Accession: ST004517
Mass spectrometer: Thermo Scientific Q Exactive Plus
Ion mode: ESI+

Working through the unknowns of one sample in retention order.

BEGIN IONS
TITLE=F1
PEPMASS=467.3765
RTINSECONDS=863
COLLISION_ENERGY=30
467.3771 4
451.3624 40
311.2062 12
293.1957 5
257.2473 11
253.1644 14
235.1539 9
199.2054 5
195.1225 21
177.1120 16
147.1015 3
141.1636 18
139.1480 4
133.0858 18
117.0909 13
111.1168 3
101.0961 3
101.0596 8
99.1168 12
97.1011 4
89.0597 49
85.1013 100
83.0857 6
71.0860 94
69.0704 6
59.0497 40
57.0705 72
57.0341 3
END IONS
Low-mass fragments fit 141.1636 C10H21+, 117.0909 C6H13O2+, 101.0596 C5H9O2+, 99.1168 C7H15+, 89.0597 C4H9O2+, 85.1013 C6H13+, 83.0857 C6H11+, 71.0860 C5H11+, 69.0704 C5H9+, 59.0497 C3H7O+, 57.0705 C4H9+.

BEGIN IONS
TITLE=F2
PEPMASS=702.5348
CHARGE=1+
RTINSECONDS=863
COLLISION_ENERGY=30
702.5359 56 C35H76NO12+ (precursor)
685.5088 9 C35H73O12+
487.3122 4 C22H47O11+
411.2585 7
371.2268 7 C16H35O9+
221.1384 5 C10H21O5+
184.0735 5
177.1121 20 C8H17O4+
175.1327 5 C9H19O3+
161.1172 5 C8H17O3+
141.1637 12 C10H21+
133.0858 53
131.0702 5 C6H11O3+
117.0909 19 C6H13O2+
110.0363 6
103.0753 14 C5H11O2+
101.0597 5 C5H9O2+
99.1167 9 C7H15+
89.0597 100 C4H9O2+
87.0441 28 C4H7O2+
85.1013 82 C6H13+
73.0652 10 C4H9O+
73.0288 5 C3H5O2+
71.0860 79 C5H11+
69.0703 4 C5H9+
59.0497 66 C3H7O+
57.0705 69 C4H9+
57.0341 7 C3H5O+
END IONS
Likely formula C35H72O12 ([M+NH4]+, ion C35H76NO12+). Class: Organooxygen compounds. (p = 0.78).
Structure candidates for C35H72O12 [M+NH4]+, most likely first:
  CCCCCCCCCCOCC(C)OCC(C)OCC(C)OCCOCCOCCOCCOCCOCCOCCOCCO (in silico) (0.15)
  CCCCCCCCCCCCCOCCOCCOCCOCCOCCOCCOCCOCCOCCOCCOCCO (0.04)
  other (0.81)

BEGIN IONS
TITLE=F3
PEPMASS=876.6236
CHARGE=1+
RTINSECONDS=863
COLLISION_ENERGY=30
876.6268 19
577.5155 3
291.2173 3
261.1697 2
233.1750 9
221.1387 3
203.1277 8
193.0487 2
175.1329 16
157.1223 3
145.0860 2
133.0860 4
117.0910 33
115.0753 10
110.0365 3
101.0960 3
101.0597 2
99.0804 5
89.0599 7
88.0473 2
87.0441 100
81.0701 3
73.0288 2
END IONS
Low-mass fragments fit 117.0910 C6H13O2+, 115.0753 C6H11O2+, 99.0804 C6H11O+, 89.0599 C4H9O2+, 87.0441 C4H7O2+.

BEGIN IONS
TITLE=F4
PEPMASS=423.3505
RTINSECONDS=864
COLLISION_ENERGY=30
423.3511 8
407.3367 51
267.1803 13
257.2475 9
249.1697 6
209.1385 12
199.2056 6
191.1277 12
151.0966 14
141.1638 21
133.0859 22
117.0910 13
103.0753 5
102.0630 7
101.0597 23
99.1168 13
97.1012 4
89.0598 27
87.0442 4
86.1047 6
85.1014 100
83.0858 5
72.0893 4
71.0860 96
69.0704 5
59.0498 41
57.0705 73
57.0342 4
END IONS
Low-mass fragments fit 151.0966 C6H15O4+, 141.1638 C10H21+, 117.0910 C6H13O2+, 101.0597 C5H9O2+, 99.1168 C7H15+, 89.0598 C4H9O2+, 85.1014 C6H13+, 83.0858 C6H11+, 71.0860 C5H11+, 69.0704 C5H9+, 59.0498 C3H7O+, 57.0705 C4H9+.

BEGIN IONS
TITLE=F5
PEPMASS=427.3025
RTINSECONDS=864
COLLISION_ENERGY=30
427.3031 100 C22H44NaO6+ (precursor)
410.3457 1
205.1227 1 C13H17O2+
165.0912 1 C10H13O2+
133.0856 1
89.0598 1
86.1047 1
85.1014 2 C6H13+
71.0860 2 C5H11+
67.8800 1
59.0498 1 C3H7O+
57.0705 2 C4H9+
END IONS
Ion formula probably C22H44NaO6+. (p = 0.60)

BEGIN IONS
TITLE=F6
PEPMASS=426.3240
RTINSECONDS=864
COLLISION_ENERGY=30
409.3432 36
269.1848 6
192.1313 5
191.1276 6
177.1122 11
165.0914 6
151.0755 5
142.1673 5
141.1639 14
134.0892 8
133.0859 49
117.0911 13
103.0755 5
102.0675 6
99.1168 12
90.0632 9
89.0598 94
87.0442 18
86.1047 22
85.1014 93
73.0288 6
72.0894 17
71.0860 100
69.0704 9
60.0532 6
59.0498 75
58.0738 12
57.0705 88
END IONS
Low-mass fragments fit 165.0914 C10H13O2+, 141.1639 C10H21+, 117.0911 C6H13O2+, 103.0755 C5H11O2+, 99.1168 C7H15+, 89.0598 C4H9O2+, 87.0442 C4H7O2+, 85.1014 C6H13+, 73.0288 C3H5O2+, 71.0860 C5H11+, 69.0704 C5H9+, 59.0498 C3H7O+, 57.0705 C4H9+. The spectrum may be mixed.

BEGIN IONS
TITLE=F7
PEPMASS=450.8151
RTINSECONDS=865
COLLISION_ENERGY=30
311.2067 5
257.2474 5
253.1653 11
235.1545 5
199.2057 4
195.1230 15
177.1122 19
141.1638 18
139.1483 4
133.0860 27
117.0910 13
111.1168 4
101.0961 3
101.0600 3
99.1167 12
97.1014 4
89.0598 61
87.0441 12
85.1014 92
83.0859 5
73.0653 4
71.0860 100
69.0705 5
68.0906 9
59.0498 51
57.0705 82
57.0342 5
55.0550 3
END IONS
Low-mass fragments fit 141.1638 C10H21+, 117.0910 C6H13O2+, 99.1167 C7H15+, 89.0598 C4H9O2+, 87.0441 C4H7O2+, 85.1014 C6H13+, 83.0859 C6H11+, 71.0860 C5H11+, 69.0705 C5H9+, 59.0498 C3H7O+, 57.0705 C4H9+, 57.0342 C3H5O+. The spectrum may be mixed.

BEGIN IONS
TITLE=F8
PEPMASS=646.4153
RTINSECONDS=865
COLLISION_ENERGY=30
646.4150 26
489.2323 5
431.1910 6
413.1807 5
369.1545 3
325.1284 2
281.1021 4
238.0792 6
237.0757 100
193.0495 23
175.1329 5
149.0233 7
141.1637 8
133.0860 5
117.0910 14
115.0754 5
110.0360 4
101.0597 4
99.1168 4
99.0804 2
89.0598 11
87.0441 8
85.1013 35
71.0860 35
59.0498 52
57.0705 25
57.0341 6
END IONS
Low-mass fragments fit 141.1637 C10H21+, 117.0910 C6H13O2+, 89.0598 C4H9O2+, 87.0441 C4H7O2+, 85.1013 C6H13+, 71.0860 C5H11+, 59.0498 C3H7O+, 57.0705 C4H9+, 57.0341 C3H5O+.

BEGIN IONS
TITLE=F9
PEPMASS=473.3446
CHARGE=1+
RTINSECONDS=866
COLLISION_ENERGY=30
473.3452 100 C24H50NaO7+ (precursor)
117.0903 1 C6H13O2+
89.0600 1
68.0852 3
59.0498 2 C3H7O+
END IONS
Likely formula C24H50O7 ([M+Na]+, ion C24H50NaO7+). Class: Organooxygen compounds. Another ion of the same compound would help confirm this. (p = 0.90)

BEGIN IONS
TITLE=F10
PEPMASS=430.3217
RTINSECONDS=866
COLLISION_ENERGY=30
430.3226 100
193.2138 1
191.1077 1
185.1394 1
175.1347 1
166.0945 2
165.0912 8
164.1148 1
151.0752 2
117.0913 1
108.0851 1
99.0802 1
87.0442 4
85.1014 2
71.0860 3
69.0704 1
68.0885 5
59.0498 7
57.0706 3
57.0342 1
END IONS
Low-mass fragments fit 117.0913 C6H13O2+, 87.0442 C4H7O2+, 85.1014 C6H13+, 71.0860 C5H11+, 69.0704 C5H9+, 59.0498 C3H7O+, 57.0706 C4H9+, 57.0342 C3H5O+.

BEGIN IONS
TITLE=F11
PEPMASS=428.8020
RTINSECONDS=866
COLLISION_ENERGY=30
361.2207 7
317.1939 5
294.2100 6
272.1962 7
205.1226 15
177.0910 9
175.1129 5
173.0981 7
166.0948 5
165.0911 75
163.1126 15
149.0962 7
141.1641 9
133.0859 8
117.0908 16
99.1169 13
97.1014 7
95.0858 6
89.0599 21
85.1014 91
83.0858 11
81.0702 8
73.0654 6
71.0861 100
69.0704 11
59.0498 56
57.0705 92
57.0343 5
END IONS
Low-mass fragments fit 149.0962 C10H13O+, 141.1641 C10H21+, 117.0908 C6H13O2+, 99.1169 C7H15+, 97.1014 C7H13+, 95.0858 C7H11+, 89.0599 C4H9O2+, 85.1014 C6H13+, 83.0858 C6H11+, 81.0702 C6H9+, 73.0654 C4H9O+, 71.0861 C5H11+, 69.0704 C5H9+, 59.0498 C3H7O+, 57.0705 C4H9+. The spectrum may be mixed.

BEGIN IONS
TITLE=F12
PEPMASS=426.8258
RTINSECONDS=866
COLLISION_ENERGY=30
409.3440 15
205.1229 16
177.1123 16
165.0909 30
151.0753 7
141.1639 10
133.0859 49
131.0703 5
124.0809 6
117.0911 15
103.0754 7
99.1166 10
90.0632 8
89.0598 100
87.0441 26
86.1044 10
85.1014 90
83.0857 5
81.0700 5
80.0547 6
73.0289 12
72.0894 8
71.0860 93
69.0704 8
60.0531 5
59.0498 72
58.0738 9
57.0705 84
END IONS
Low-mass fragments fit 141.1639 C10H21+, 131.0703 C6H11O3+, 117.0911 C6H13O2+, 103.0754 C5H11O2+, 99.1166 C7H15+, 89.0598 C4H9O2+, 87.0441 C4H7O2+, 85.1014 C6H13+, 73.0289 C3H5O2+, 71.0860 C5H11+, 69.0704 C5H9+, 59.0498 C3H7O+, 57.0705 C4H9+. The spectrum may be mixed.

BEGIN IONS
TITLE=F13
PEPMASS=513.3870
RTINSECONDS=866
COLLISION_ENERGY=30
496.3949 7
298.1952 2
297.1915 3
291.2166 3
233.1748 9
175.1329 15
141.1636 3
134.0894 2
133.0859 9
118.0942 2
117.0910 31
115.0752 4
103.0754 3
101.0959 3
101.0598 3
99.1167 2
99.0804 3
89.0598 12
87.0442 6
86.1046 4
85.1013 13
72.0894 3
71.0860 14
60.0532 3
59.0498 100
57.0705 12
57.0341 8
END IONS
Low-mass fragments fit 117.0910 C6H13O2+, 89.0598 C4H9O2+, 87.0442 C4H7O2+, 85.1013 C6H13+, 71.0860 C5H11+, 59.0498 C3H7O+, 57.0705 C4H9+, 57.0341 C3H5O+. The spectrum may be mixed.

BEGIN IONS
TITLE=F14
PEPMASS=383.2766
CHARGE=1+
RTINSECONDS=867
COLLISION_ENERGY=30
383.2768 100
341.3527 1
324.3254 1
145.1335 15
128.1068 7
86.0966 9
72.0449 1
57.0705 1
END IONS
Low-mass fragments fit 145.1335 C7H17N2O+, 128.1068 C7H14NO+, 86.0966 C5H12N+, 72.0449 C3H6NO+. Ranked ion formulas (unconfirmed): C18H35N6O3+ 0.39.

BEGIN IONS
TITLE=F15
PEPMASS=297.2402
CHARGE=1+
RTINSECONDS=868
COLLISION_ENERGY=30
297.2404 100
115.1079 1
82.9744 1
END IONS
The ion is C16H34NaO3+. Another ion of the same compound would help confirm this.

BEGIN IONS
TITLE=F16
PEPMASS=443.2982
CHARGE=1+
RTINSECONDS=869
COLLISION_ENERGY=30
443.2965 100 C22H44NaO7+ (precursor)
429.7565 1
293.1599 1 C13H25O7+
205.1222 3 C13H17O2+
191.1058 2 C12H15O2+
165.0913 19 C10H13O2+
151.0752 3 C9H11O2+
149.0231 5
119.0857 1 C9H11+
106.9557 1
95.0854 2 C7H11+
83.9050 1
81.0704 2 C6H9+
76.8988 1
71.0864 1 C5H11+
69.0702 2 C5H9+
END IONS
Likely formula C22H44O7 ([M+Na]+, ion C22H44NaO7+). Another ion of the same compound would help confirm this. (p = 0.71)

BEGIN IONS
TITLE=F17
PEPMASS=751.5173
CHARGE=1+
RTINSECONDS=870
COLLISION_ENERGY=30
751.5172 100 C37H76NaO13+ (precursor)
385.0911 2
281.1026 2
237.0759 3
233.1747 2
206.0575 7
193.0491 8 C10H9O4+
177.1117 4 C8H17O4+
175.1327 7 C9H19O3+
157.1220 2
149.0231 4 C8H5O3+
133.0858 11
117.0909 19 C6H13O2+
115.0754 8 C6H11O2+
110.0362 9 C6H6O2+•
103.0391 2
102.0676 2
101.0959 2
101.0596 5 C5H9O2+
99.0803 4 C6H11O+
89.0597 25 C4H9O2+
88.0232 3
87.0442 18 C4H7O2+
73.0654 3 C4H9O+
73.0289 7 C3H5O2+
60.0531 3
59.0497 71 C3H7O+
57.0341 13 C3H5O+
END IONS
Ion formula probably C37H76NaO13+. Another ion of the same compound would help confirm this. (p = 0.63)

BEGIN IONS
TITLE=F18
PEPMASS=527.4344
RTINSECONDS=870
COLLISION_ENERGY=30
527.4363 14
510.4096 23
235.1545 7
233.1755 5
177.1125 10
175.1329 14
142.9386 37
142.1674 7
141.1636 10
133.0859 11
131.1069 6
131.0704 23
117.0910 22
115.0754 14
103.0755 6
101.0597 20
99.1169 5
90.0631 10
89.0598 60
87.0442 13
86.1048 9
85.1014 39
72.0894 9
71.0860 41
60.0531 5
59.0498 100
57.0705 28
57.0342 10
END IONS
Likely formula C27H56O8 ([M+NH4]+, ion C27H60NO8+). The selected precursor is its M+1 isotope peak. (p = 0.87)

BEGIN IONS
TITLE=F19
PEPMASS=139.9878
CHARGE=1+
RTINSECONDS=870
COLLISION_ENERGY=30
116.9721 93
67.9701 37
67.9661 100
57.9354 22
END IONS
Likely inorganic or metal-containing ion. (p = 0.80)
